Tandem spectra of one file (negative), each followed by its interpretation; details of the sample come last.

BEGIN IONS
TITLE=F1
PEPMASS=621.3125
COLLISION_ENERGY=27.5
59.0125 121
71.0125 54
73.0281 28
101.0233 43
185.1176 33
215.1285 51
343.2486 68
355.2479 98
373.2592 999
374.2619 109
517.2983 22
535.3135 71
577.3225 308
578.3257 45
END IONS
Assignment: Mass differences fit CO2 to 577.3225. Ion C29H49O14-, likely [M-H]- of C29H50O14; structure open. Confidence 0.71.

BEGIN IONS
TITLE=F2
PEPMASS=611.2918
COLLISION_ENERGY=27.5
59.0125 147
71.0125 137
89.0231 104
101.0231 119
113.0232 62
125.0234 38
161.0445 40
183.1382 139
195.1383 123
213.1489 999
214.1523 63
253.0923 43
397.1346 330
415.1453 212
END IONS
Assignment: Best ion formula, uncertain: C27H47O15-. Confidence 0.77.

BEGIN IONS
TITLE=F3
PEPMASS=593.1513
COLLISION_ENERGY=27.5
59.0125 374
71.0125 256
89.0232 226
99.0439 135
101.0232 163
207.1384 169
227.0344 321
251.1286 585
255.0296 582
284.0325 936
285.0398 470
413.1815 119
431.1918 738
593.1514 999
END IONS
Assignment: [M-H]- of C27H30O15; probably Kaempferol-3-O-glucoside-3''-rhamnoside, CC1OC(OC2C(O)C(CO)OC(Oc3c(-c4ccc(O)cc4)oc4cc(O)cc(O)c4c3=O)C2O)C(O)C(O)C1O or a near isomer. Class: Flavonoids. Confidence 0.76.

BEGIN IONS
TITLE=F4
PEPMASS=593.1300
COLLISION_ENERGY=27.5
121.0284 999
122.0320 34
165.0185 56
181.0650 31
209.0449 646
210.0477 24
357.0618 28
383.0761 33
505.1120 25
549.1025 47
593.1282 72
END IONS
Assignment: Ion C30H25O13-, likely [M-H]- of C30H26O13; structure open.

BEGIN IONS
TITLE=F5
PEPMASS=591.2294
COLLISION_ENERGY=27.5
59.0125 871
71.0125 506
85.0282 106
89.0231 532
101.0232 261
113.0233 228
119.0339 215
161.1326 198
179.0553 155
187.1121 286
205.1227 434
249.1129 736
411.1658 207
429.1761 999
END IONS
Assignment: Mass differences fit C6H10O5 to 429.1761, C6H12O6 to 411.1658.

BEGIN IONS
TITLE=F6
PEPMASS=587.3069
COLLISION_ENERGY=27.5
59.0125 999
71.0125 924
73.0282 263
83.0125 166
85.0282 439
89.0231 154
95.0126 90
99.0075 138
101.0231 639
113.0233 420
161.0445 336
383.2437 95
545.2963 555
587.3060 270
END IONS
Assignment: Mass differences fit C2H2O to 545.2963. Best ion formula, uncertain: C29H47O12-. The call may need more than this one scan.

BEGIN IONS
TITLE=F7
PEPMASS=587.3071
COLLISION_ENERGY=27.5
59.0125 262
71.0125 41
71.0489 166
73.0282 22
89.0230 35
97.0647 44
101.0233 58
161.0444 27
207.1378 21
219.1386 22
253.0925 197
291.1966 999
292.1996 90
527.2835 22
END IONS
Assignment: Best ion formula, uncertain: C29H47O12-. The call may need more than this one scan. Confidence 0.58.

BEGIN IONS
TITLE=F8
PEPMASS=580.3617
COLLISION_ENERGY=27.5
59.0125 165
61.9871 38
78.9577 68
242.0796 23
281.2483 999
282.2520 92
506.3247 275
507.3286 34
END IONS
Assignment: A weak lead: LPC 18:1, C26H52NO7P, [M+CH3COO]-. Confidence 0.58.

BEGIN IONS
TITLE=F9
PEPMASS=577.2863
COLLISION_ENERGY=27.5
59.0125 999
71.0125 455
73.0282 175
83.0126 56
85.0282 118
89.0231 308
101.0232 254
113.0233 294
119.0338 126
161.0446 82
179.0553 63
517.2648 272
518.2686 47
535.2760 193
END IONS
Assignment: Mass differences fit C2H2O to 535.2760, C2H4O2 to 517.2648.

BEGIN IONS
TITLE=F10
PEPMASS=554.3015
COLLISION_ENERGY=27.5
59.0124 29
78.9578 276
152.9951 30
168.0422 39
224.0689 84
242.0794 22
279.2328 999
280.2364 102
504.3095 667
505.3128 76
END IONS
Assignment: Probably LPC 18:2, C26H50NO7P, as [M+Cl]-. Confidence 0.71.

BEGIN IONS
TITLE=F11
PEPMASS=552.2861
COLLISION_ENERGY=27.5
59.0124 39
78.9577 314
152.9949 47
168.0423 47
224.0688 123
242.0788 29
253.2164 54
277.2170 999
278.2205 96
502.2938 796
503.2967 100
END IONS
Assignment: A weak lead: LPC 18:3, C26H48NO7P, [M+Cl]-. Confidence 0.60.

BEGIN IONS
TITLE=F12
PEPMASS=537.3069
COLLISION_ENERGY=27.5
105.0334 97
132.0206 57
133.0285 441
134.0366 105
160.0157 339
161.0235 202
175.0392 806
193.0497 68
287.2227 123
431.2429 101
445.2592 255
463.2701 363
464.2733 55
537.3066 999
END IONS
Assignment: Composition C29H45O9-; not identified further.

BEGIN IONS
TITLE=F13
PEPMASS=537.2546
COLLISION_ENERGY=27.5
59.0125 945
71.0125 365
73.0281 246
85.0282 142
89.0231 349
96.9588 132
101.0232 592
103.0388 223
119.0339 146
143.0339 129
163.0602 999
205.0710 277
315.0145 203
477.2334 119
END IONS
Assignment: Mass differences fit C2H4O2 to 477.2334. Best ion formula, uncertain: C24H41O13-. The call may need more than this one scan.

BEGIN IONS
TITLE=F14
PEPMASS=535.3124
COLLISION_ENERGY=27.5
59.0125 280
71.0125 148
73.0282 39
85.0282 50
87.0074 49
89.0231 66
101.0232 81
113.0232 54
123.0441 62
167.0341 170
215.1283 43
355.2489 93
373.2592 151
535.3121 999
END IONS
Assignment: Mass differences fit C6H10O5 to 373.2592, C6H12O6 to 355.2489. Candidate ion formulas, none certain: C27H43N4O7- (97% of fragment height).

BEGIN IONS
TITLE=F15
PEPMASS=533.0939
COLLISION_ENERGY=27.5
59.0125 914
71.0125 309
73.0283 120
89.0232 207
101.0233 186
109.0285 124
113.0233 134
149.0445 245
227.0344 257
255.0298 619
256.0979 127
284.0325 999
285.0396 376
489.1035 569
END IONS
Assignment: Mass differences fit CO2 to 489.1035. [M-H]- of C24H22O14; a weak lead is UNII-Y21Y84KXUM, O=C(O)CC(=O)OCC1OC(Oc2c(-c3ccc(O)cc3)oc3cc(O)cc(O)c3c2=O)C(O)C(O)C1O or something close to it. Class: Flavonoids. Confidence 0.51.
Chance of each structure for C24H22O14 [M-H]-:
UNII-Y21Y84KXUM, O=C(O)CC(=O)OCC1OC(Oc2c(-c3ccc(O)cc3)oc3cc(O)cc(O)c3c2=O)C(O)C(O)C1O (0.22)
none of these (0.78)

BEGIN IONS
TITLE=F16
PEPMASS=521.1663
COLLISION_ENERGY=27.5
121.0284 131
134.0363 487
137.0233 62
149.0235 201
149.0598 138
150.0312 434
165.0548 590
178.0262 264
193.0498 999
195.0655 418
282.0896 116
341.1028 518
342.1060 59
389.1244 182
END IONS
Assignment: Mass differences fit C5H8O4 to 389.1244, C6H12O6 to 341.1028. Fragments with one fitting formula: 150.0312 C6H4N3O2-.

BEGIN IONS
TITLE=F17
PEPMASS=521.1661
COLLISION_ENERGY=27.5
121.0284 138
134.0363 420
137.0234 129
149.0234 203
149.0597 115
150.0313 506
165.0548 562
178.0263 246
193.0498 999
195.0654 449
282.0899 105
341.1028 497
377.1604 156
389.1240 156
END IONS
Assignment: Mass differences fit C5H8O4 to 389.1240, C6H12O6 to 341.1028. Fragments with one fitting formula: 150.0313 C6H4N3O2-.

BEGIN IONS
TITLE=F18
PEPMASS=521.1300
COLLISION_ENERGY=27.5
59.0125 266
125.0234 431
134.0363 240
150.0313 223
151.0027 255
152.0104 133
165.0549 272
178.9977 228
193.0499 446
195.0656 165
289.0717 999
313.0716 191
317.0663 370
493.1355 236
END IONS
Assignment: Mass differences fit CO to 493.1355. Best ion formula, uncertain: C24H25O13-. Confidence 0.58.

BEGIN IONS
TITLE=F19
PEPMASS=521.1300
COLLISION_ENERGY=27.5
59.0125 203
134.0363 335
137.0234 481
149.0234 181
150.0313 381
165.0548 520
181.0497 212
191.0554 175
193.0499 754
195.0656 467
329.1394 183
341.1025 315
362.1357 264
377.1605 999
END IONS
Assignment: Fragments with one fitting formula: 150.0313 C6H4N3O2-.

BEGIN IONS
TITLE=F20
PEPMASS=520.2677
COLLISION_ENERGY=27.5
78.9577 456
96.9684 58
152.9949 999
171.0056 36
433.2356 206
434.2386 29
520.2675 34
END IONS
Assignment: Best ion formula, uncertain: C24H43NO9P-. The call may need more than this one scan.

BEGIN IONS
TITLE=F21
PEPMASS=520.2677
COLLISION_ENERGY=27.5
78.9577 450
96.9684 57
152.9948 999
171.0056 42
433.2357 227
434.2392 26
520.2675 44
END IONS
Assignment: Best ion formula, uncertain: C24H43NO9P-. The call may need more than this one scan.

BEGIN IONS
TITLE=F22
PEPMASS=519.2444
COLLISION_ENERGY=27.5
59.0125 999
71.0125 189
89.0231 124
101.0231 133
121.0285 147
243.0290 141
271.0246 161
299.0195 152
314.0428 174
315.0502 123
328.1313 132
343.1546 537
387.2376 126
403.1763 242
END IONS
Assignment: Best ion formula, uncertain: C24H39O12-. The call may need more than this one scan.

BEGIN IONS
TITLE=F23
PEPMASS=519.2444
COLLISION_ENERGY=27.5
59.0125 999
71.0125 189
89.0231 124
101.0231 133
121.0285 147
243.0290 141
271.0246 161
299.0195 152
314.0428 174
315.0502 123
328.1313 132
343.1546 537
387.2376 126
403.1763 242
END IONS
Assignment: Best ion formula, uncertain: C24H39O12-. The call may need more than this one scan.

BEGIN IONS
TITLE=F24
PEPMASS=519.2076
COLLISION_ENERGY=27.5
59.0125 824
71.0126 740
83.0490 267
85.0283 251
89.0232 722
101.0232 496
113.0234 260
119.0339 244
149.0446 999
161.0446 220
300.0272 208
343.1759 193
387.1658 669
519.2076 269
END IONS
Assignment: Mass differences fit C5H8O4 to 387.1658, C6H8O6 to 343.1759.

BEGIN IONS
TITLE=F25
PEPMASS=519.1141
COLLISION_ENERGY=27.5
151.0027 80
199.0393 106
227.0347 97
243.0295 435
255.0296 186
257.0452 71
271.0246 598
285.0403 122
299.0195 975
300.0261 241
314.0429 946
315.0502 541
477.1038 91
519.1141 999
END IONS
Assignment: [M-H]- of C24H24O13; a weak lead is isorhamnetin 3-(6''-acetylgalactoside), COc1cc(-c2oc3cc(O)cc(O)c3c(=O)c2OC2OC(COC(C)=O)C(O)C(O)C2O)ccc1O or something close to it. Class: Flavonoids. Confidence 0.52.
Chance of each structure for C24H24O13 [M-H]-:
isorhamnetin 3-(6''-acetylgalactoside), COc1cc(-c2oc3cc(O)cc(O)c3c(=O)c2OC2OC(COC(C)=O)C(O)C(O)C2O)ccc1O (0.20)
none of these (0.80)

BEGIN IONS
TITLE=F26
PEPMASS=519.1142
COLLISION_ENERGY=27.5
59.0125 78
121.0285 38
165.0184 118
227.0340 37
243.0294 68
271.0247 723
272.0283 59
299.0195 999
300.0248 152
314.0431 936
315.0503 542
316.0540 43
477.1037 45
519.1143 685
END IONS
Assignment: [M-H]- of C24H24O13; a weak lead is isorhamnetin 3-(6''-acetylgalactoside), COc1cc(-c2oc3cc(O)cc(O)c3c(=O)c2OC2OC(COC(C)=O)C(O)C(O)C2O)ccc1O or something close to it. Class: Flavonoids. Confidence 0.52.
Chance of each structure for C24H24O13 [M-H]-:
isorhamnetin 3-(6''-acetylgalactoside), COc1cc(-c2oc3cc(O)cc(O)c3c(=O)c2OC2OC(COC(C)=O)C(O)C(O)C2O)ccc1O (0.20)
none of these (0.80)

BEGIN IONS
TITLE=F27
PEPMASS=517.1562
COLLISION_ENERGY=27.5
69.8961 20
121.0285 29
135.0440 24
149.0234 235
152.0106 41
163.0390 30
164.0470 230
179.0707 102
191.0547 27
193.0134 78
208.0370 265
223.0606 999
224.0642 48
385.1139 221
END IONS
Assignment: Mass differences fit C5H8O4 to 385.1139. Best ion formula, uncertain: C22H29O14-. The call may need more than this one scan. Confidence 0.68.
Chance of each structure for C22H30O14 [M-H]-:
Arillatose B, COc1cc(C=CC(=O)OCC2OC(OC3(CO)OC(CO)C(O)C3O)C(O)C(O)C2O)ccc1O (0.10)
COc1cc(C=CC(=O)OCC2OC(CO)(OC3OC(CO)C(O)C(O)C3O)C(O)C2O)ccc1O (0.05)
none of these (0.85)

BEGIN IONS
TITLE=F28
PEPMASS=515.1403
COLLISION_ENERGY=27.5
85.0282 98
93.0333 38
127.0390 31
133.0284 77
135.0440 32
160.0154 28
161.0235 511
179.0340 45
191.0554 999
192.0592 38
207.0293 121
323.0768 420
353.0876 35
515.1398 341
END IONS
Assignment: Best ion formula, uncertain: C22H27O14-. The call may need more than this one scan. Confidence 0.71.

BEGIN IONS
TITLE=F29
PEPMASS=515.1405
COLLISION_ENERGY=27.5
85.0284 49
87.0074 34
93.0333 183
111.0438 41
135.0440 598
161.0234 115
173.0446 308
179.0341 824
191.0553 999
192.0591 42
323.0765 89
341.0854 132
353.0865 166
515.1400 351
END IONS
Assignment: Best ion formula, uncertain: C22H27O14-. The call may need more than this one scan.

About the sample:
Study organism: Hemerocallis fulva
MS platform: Q Exactive
Project: Reference metabolome of Hemerocallis fulva, several tissues, redundant spectra removed
